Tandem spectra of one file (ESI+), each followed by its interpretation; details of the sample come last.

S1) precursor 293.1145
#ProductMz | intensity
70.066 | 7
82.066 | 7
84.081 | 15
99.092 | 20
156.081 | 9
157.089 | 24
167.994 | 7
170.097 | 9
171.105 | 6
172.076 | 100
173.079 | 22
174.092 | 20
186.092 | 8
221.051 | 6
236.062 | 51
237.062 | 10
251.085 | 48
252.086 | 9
Small ions: 156.081 C11H10N+, 99.092 C5H11N2+, 84.081 C5H10N+, 82.066 C5H8N+, 70.066 C4H8N+. No confident formula. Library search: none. RT 24.7 min.

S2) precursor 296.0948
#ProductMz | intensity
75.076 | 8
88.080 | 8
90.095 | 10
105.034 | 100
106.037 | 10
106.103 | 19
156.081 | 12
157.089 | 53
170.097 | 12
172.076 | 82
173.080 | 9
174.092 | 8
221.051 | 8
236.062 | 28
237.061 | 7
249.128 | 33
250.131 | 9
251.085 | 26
Small ions: 156.081 C11H10N+. Tentative formulas, best first: C14H18NO4S+, score 0.13. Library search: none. RT 24.7 min.

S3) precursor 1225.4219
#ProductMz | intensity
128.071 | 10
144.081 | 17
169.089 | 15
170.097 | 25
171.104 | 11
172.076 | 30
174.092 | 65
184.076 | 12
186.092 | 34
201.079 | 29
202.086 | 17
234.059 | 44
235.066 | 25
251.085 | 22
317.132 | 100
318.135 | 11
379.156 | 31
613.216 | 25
Small ions: 144.081 C10H10N+. No confident formula. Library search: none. RT 24.7 min.

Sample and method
Source given for the study: environmental samples
Sample: material: fracking fluid; method: amino acid targeted analysis
Data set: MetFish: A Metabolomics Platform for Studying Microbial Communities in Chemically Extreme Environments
